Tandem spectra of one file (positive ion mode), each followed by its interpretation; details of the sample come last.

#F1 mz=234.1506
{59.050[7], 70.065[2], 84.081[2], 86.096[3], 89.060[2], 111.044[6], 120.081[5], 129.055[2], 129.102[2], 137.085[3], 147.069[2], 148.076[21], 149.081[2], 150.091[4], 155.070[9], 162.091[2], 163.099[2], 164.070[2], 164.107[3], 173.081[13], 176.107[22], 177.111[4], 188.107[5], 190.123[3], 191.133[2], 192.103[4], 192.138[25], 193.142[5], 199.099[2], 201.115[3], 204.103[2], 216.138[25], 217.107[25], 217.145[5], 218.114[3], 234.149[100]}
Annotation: Ion formula C14H20NO2+; adduct and structure open. RT = 2.4 min.
Peaks:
- 234.149 C14H20NO2+ (precursor)
- 216.138 C14H18NO+ (H2O lost)
- 204.103 C12H14NO2+ (C2H6 lost)
- 201.115 C13H15NO+•
- 192.138 C12H18NO+ (C2H2O lost)
- 192.103 C11H14NO2+ (C3H6 lost)
- 190.123 C12H16NO+ (C2H4O lost)
- 188.107 C12H14NO+ (C2H6O lost)
- 176.107 C11H14NO+ (C3H6O lost)
- 164.107 C10H14NO+ (C4H6O lost)
- 164.070 C9H10NO2+ (C5H10 lost)
- 162.091 C10H12NO+ (C4H8O lost)
- 150.091 C9H12NO+ (C5H8O lost)
- 148.076 C9H10NO+ (C5H10O lost)
- 120.081 C8H10N+ (C6H10O2 lost)
- 111.044 C6H7O2+ (C8H13N lost)
- 86.096 C5H12N+ (C9H8O2 lost)
- 84.081 C5H10N+ (C9H10O2 lost)
- 70.065 C4H8N+ (C10H12O2 lost)
- 59.050 C3H7O+ (C11H13NO lost)

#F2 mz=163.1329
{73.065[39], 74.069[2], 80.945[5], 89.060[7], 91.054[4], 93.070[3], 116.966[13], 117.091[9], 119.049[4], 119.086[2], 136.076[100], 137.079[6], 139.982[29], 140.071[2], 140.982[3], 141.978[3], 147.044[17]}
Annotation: Ion formula C8H19O3+; adduct and structure open. Some main peaks are unassigned, so the spectrum may be mixed. RT = 2.4 min

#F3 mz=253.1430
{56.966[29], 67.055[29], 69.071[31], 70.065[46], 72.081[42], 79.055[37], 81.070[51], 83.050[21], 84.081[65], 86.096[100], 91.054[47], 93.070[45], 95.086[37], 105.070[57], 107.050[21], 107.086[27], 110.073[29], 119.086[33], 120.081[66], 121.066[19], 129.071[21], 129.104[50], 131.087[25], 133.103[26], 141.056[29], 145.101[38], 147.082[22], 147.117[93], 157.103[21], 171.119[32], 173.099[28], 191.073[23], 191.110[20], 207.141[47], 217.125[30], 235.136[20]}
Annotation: Losses from the precursor: C6H10O4 to 107.086. By mass alone: 147.117 C11H15+, 145.101 C11H13+, 121.066 C8H9O+, 120.081 C8H10N+, 119.086 C9H11+, 107.086 C8H11+, 107.050 C7H7O+, 105.070 C8H9+, 95.086 C7H11+, 93.070 C7H9+, 91.054 C7H7+, 86.096 C5H12N+, 84.081 C5H10N+, 83.050 C5H7O+, 81.070 C6H9+, 79.055 C6H7+, 72.081 C4H10N+, 70.065 C4H8N+, 69.071 C5H9+, 67.055 C5H7+. Candidate ion formulas, none certain: C15H17N4+ (score 0.33, explains 78%). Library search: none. RT = 2.4 min

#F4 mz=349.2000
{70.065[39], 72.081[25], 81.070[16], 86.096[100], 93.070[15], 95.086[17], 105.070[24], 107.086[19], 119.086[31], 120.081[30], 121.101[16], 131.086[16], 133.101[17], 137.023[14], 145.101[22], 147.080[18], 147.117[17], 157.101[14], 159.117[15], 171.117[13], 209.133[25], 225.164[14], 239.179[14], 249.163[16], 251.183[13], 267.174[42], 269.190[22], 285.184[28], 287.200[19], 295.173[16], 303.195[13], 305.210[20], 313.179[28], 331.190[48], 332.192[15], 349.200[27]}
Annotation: Losses from the precursor: H2O to 331.190, 2 H2O to 313.179, CO2 to 305.210, CH2O2 + H2O to 285.184. By mass alone: 171.117 C13H15+, 159.117 C12H15+, 157.101 C12H13+, 147.117 C11H15+, 145.101 C11H13+, 133.101 C10H13+, 131.086 C10H11+, 121.101 C9H13+, 120.081 C8H10N+, 119.086 C9H11+, 107.086 C8H11+, 105.070 C8H9+, 95.086 C7H11+, 93.070 C7H9+, 86.096 C5H12N+, 81.070 C6H9+, 72.081 C4H10N+, 70.065 C4H8N+. Formula: undetermined. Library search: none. RT = 2.4 min

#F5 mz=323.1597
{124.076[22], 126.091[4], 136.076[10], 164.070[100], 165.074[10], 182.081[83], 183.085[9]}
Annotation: Ion formula probably C16H23N2O5+. RT = 2.4 min.
Peaks:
- 182.081 C9H12NO3+ (C7H11NO2 lost)
- 164.070 C9H10NO2+ (C7H13NO3 lost)
- 136.076 C8H10NO+ (C8H13NO4 lost)
- 124.076 C7H10NO+ (C9H13NO4 lost)

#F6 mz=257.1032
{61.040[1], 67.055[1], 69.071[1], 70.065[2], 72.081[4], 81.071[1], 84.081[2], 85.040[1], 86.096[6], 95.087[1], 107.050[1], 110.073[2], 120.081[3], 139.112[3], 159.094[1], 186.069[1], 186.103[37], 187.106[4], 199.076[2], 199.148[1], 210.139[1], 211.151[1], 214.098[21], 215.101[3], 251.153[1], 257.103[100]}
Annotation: Likely Lumiflavin, Cc1cc2nc3c(O)nc(=O)nc-3n(C)c2cc1C (C13H12N4O2, [M+H]+). Class: Pteridines and derivatives. RT = 2.5 min.
Peaks:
- 257.103 C13H13N4O2+ (precursor)
- 214.098 C12H12N3O+ (HNCO lost)
- 186.103 C11H12N3+ (C2HNO2 lost)
- 120.081 C8H10N+ (C5H3N3O2 lost)
- 70.065 C4H8N+ (C9H5N3O2 lost)
Ranked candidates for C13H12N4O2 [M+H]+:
- 0.79 Lumiflavin, Cc1cc2nc3c(O)nc(=O)nc-3n(C)c2cc1C
- 0.21 other

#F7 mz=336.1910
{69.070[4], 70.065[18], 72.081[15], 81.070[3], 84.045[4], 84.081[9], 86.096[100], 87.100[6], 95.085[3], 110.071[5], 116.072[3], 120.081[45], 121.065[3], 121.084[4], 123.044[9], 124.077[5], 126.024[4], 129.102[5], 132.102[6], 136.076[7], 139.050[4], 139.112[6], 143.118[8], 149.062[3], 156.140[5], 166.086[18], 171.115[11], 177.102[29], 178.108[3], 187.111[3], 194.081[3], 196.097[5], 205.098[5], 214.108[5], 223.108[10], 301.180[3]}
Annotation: Tentatively Leu-Gly-Phe, CC(C)CC(N)C(=O)NCC(=O)NC(Cc1ccccc1)C(=O)O or a related isomer (C17H25N3O4, [M+H]+). RT = 2.5 min.
Peaks:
- 223.108 C11H15N2O3+ (C6H11NO lost)
- 214.108 C10H16NO4+ (C7H10N2 lost)
- 205.098 C11H13N2O2+ (C6H13NO2 lost)
- 196.097 C10H14NO3+ (C7H12N2O lost)
- 177.102 C10H13N2O+ (C7H13NO3 lost)
- 166.086 C9H12NO2+ (C8H14N2O2 lost)
- 143.118 C7H15N2O+ (C10H11NO3 lost)
- 139.112 C9H15O+ (C8H11N3O3 lost)
- 136.076 C8H10NO+
- 132.102 C6H14NO2+
- 129.102 C6H13N2O+
- 123.044 C7H7O2+
- 120.081 C8H10N+
- 110.071 C5H8N3+
- 86.096 C5H12N+
- 84.081 C5H10N+
- 72.081 C4H10N+
- 70.065 C4H8N+
Ranked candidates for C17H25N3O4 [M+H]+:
- 0.14 Leu-Gly-Phe, CC(C)CC(N)C(=O)NCC(=O)NC(Cc1ccccc1)C(=O)O
- 0.06 Ile-Gly-Phe, CCC(C)C(N)C(=O)NCC(=O)NC(Cc1ccccc1)C(=O)O
- 0.05 Gly-Leu-Phe, CC(C)CC(NC(=O)CN)C(=O)NC(Cc1ccccc1)C(=O)O
- 0.75 other

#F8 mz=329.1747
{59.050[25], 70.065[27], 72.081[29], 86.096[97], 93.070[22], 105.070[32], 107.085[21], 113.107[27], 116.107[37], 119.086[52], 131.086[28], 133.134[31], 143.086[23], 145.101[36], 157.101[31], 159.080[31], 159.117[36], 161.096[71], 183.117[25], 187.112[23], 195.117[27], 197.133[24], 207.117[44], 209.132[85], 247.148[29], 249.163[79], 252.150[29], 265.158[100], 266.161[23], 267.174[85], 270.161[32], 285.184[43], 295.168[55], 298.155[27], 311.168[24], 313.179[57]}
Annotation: Losses from the precursor: CO2 to 285.184, CH2O2 + H2O to 265.158, C5H8O4 to 197.133, C6H10O4 to 183.117. By mass alone: 159.117 C12H15+, 157.101 C12H13+, 145.101 C11H13+, 143.086 C11H11+, 133.134 C6H17N2O+, 131.086 C10H11+, 119.086 C9H11+, 113.107 C6H13N2+, 107.085 C8H11+, 105.070 C8H9+, 93.070 C7H9+, 86.096 C5H12N+, 72.081 C4H10N+, 70.065 C4H8N+, 59.050 C3H7O+. Formula: undetermined. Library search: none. RT = 2.5 min

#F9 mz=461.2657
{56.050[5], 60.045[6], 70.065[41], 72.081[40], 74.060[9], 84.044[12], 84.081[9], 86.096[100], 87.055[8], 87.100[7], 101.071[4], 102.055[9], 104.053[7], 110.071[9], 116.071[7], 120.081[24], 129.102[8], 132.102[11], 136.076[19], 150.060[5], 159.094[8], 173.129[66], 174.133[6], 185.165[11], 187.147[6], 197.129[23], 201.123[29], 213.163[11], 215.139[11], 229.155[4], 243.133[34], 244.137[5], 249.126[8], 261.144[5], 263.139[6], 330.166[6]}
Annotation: By mass alone: 120.081 C8H10N+, 116.071 C5H10NO2+, 102.055 C4H8NO2+, 87.055 C3H7N2O+, 86.096 C5H12N+, 84.081 C5H10N+, 84.044 C4H6NO+, 74.060 C3H8NO+, 72.081 C4H10N+, 70.065 C4H8N+, 60.045 C2H6NO+, 56.050 C3H6N+. Candidate ion formulas, none certain: C25H37N2O6+ (score 0.11, explains 94%). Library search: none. RT = 2.5 min

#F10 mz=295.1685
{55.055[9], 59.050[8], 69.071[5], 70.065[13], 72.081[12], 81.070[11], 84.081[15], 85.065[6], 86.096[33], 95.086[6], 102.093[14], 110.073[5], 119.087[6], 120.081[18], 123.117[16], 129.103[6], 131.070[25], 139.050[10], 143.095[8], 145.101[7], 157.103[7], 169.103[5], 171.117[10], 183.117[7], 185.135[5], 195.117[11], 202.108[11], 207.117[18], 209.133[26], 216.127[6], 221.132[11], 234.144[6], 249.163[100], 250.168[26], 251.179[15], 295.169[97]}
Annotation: Losses from the precursor: CO2 to 251.179, CH2O2 to 249.163. By mass alone: 171.117 C13H15+, 145.101 C11H13+, 123.117 C9H15+, 120.081 C8H10N+, 102.093 C5H12NO+, 95.086 C7H11+, 86.096 C5H12N+, 84.081 C5H10N+, 81.070 C6H9+, 72.081 C4H10N+, 70.065 C4H8N+, 69.071 C5H9+, 59.050 C3H7O+, 55.055 C4H7+. Candidate ion formulas, none certain: C12H27N2O4S+ (score 0.12, explains 90%). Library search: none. RT = 2.5 min

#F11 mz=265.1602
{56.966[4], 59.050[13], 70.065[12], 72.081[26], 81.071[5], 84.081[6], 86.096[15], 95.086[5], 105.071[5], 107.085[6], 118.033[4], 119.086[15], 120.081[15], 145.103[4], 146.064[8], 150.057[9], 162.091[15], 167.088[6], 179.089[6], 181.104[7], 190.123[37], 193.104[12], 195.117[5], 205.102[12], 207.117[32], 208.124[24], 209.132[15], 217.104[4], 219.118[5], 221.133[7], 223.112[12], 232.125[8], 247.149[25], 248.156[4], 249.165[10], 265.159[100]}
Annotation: Losses from the precursor: H2O to 247.149, C2H6O to 219.118. By mass alone: 119.086 C9H11+, 107.085 C8H11+, 95.086 C7H11+, 81.071 C6H9+, 72.081 C4H10N+, 70.065 C4H8N+, 59.050 C3H7O+. Formula: undetermined. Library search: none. RT = 2.5 min

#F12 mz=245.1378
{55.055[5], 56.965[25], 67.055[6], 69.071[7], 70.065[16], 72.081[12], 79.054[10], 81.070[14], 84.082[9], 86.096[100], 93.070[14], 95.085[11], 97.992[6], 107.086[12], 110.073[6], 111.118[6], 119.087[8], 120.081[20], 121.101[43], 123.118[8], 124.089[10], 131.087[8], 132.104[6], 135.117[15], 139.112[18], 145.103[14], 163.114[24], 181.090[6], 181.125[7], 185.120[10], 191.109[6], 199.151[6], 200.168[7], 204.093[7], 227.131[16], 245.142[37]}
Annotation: By mass alone: 135.117 C10H15+, 121.101 C9H13+, 120.081 C8H10N+, 107.086 C8H11+, 95.085 C7H11+, 93.070 C7H9+, 86.096 C5H12N+, 84.082 C5H10N+, 81.070 C6H9+, 79.054 C6H7+, 72.081 C4H10N+, 70.065 C4H8N+, 69.071 C5H9+, 67.055 C5H7+, 55.055 C4H7+. Formula: undetermined. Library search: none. RT = 2.5 min

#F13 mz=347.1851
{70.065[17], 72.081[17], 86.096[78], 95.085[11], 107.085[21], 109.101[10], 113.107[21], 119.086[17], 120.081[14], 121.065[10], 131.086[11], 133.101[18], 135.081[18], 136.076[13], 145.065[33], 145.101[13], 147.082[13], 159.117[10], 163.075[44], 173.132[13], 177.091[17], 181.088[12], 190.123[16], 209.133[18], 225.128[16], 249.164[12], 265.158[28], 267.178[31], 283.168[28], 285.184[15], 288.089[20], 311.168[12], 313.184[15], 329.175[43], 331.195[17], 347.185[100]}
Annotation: Losses from the precursor: H2O to 329.175, CH2O2 + H2O to 283.168. By mass alone: 173.132 C13H17+, 159.117 C12H15+, 145.101 C11H13+, 133.101 C10H13+, 131.086 C10H11+, 120.081 C8H10N+, 119.086 C9H11+, 113.107 C6H13N2+, 109.101 C8H13+, 107.085 C8H11+, 95.085 C7H11+, 86.096 C5H12N+, 72.081 C4H10N+, 70.065 C4H8N+. Candidate ion formulas, none certain: C21H23N4O+ (score 0.09, explains 86%). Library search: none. RT = 2.5 min

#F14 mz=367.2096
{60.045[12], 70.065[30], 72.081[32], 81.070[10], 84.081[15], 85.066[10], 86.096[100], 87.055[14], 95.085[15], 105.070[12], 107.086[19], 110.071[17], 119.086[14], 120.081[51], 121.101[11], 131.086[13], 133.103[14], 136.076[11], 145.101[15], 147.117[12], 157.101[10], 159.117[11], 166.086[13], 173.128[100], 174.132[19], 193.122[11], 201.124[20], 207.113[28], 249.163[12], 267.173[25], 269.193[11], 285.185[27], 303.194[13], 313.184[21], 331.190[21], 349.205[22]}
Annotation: Losses from the precursor: 2 H2O to 331.190, CH2O2 + H2O to 303.194. By mass alone: 159.117 C12H15+, 157.101 C12H13+, 147.117 C11H15+, 145.101 C11H13+, 131.086 C10H11+, 121.101 C9H13+, 120.081 C8H10N+, 119.086 C9H11+, 107.086 C8H11+, 105.070 C8H9+, 95.085 C7H11+, 87.055 C3H7N2O+, 86.096 C5H12N+, 85.066 C5H9O+, 84.081 C5H10N+, 81.070 C6H9+, 72.081 C4H10N+, 70.065 C4H8N+, 60.045 C2H6NO+. Formula: undetermined. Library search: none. RT = 2.5 min

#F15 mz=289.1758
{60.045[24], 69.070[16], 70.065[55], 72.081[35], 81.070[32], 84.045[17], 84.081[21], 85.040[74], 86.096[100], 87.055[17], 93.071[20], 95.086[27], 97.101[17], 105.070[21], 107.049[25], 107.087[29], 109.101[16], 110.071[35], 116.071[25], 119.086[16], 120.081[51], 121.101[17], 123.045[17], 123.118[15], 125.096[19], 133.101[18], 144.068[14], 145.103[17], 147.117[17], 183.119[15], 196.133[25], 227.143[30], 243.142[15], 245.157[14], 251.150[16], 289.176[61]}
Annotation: Ion formula probably C13H25N2O5+. This spectrum alone may not be enough to confirm it. RT = 2.5 min.
Peaks:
- 289.176 C13H25N2O5+ (precursor)
- 196.133 C11H18NO2+ (C2H7NO3 lost)
- 147.117 C11H15+ (C2H10N2O5 lost)
- 144.068 C9H8N2+•
- 133.101 C10H13+ (C3H12N2O5 lost)
- 125.096 C8H13O+ (C5H12N2O4 lost)
- 121.101 C9H13+ (C4H12N2O5 lost)
- 120.081 C8H10N+ (C5H15NO5 lost)
- 119.086 C9H11+ (C4H14N2O5 lost)
- 116.071 C5H10NO2+ (C8H15NO3 lost)
- 109.101 C8H13+ (C5H12N2O5 lost)
- 107.087 C8H11+ (C5H14N2O5 lost)
- 107.049 C7H7O+ (C6H18N2O4 lost)
- 105.070 C8H9+ (C5H16N2O5 lost)
- 97.101 C7H13+ (C6H12N2O5 lost)
- 95.086 C7H11+ (C6H14N2O5 lost)
- 93.071 C7H9+ (C6H16N2O5 lost)
- 87.055 C3H7N2O+
- 86.096 C5H12N+
- 85.040 C3H5N2O+
- 84.081 C5H10N+
- 84.045 C4H6NO+
- 81.070 C6H9+
- 72.081 C4H10N+
- 70.065 C4H8N+
- 69.070 C5H9+
- 60.045 C2H6NO+

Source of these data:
Organism or sample type: Mus musculus
Acquired on: Q-Exactive
Preparation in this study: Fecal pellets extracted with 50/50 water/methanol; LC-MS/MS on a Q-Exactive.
Extract: 50/50 water/methanol
Time: collection 4
Cage: 2
Dose: 8 weeks
Setting: In chamber
Medium: high-fat diet
Genotype: LDLR knockout
Latitude and longitude as deposited: 32.84 N, 117.26 W
Material: feces
Treatment: intermittent hypoxia (IHH)
Data set: Mouse Fecal Metabolites
Keywords: Mouse, Fecal, Feces
